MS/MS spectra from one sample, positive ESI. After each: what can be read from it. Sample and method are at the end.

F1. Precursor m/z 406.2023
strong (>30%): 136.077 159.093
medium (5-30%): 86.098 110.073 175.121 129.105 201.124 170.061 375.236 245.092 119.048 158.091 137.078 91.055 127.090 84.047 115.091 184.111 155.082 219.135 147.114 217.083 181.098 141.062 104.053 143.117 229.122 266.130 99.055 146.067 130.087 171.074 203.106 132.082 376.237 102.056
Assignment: Low-mass fragments fit 159.093 C10H11N2+, 155.082 C7H11N2O2+, 132.082 C9H10N+, 130.087 C6H12NO2+, 102.056 C4H8NO2+, 99.055 C4H7N2O+, 91.055 C7H7+. Possible markers: 159.093 (tryptophan immonium). Elutes at 2.3 min.

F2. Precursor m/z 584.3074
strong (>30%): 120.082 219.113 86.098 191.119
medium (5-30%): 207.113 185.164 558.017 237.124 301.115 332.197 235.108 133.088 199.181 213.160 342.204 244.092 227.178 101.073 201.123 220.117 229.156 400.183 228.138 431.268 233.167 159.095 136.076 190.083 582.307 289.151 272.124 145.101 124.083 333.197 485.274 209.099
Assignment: No annotation. Elutes at 4.1 min.

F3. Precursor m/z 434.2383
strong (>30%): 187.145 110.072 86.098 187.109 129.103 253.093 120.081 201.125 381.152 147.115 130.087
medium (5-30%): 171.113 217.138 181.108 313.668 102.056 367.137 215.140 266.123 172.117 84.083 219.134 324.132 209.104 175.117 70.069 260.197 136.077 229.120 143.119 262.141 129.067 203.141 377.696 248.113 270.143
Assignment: Low-mass fragments fit 143.119 C7H15N2O+, 130.087 C6H12NO2+. Elutes at 2.6 min.

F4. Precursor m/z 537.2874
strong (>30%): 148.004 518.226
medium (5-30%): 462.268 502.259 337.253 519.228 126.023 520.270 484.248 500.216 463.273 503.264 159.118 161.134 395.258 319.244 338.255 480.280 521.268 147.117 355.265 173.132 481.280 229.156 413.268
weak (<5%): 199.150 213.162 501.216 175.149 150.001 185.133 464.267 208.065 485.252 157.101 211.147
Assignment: Main product ions: 337.253 C22H34NaO+, 161.134 C12H17+, 159.118 C12H15+, 147.117 C11H15+. Best ion formula, uncertain: C27H46NaO7S+. Elutes at 3.9 min.

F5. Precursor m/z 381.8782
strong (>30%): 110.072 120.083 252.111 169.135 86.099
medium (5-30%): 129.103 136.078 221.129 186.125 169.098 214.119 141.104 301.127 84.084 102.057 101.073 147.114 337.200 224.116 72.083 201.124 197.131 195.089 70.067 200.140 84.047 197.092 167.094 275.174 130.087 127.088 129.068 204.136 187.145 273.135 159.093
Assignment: Low-mass fragments fit 169.135 C9H17N2O+, 169.098 C8H13N2O2+, 167.094 C7H11N4O+, 159.093 C10H11N2+, 147.114 C6H15N2O2+, 141.104 C7H13N2O+, 130.087 C6H12NO2+, 127.088 C6H11N2O+. Elutes at 3.3 min.

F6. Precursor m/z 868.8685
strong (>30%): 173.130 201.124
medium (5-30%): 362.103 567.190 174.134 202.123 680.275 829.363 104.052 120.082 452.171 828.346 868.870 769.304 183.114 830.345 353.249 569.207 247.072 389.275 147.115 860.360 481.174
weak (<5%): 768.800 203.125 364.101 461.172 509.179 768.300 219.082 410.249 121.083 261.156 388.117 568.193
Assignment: Low-mass fragments fit 173.130 C8H17N2O2+. Elutes at 5.0 min.

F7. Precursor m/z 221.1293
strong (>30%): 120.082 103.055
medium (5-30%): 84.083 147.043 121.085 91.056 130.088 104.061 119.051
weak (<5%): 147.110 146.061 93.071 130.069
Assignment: Best ion formula, uncertain: C12H17N2O2+. This spectrum alone may not be enough to confirm it. (p = 0.82). Elutes at 2.3 min.

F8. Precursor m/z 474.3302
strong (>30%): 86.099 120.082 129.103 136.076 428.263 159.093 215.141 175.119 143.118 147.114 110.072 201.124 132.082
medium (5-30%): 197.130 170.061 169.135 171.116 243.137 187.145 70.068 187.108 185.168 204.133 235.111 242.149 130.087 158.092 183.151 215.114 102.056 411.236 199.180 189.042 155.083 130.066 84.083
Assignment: Low-mass fragments fit 169.135 C9H17N2O+, 159.093 C10H11N2+, 147.114 C6H15N2O2+, 132.082 C9H10N+, 130.087 C6H12NO2+, 130.066 C9H8N+, 102.056 C4H8NO2+. Possible markers: 159.093 (tryptophan immonium), 130.066 (indole methylene). Elutes at 3.5 min.

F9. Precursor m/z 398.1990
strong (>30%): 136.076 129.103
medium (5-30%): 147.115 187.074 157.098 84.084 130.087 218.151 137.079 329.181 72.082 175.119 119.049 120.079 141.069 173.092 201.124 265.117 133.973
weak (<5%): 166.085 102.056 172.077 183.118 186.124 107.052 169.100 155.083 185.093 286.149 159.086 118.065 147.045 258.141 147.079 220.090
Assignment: Low-mass fragments fit 173.092 C7H13N2O3+, 157.098 C7H13N2O2+, 130.087 C6H12NO2+. Elutes at 1.0 min.

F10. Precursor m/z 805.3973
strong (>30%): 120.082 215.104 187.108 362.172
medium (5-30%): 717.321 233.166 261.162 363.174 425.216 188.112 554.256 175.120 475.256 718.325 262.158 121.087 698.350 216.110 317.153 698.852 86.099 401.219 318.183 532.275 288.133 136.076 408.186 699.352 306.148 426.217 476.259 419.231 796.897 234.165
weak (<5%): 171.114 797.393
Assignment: Unknown. Elutes at 4.5 min.

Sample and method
Source: Mus musculus
Mass spectrometer: impact
Preparation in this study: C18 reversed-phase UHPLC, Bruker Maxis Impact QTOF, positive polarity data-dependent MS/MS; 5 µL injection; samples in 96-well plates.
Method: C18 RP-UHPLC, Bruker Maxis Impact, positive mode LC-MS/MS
Tags: GNPS, Metabolomics, mus musculus
Repository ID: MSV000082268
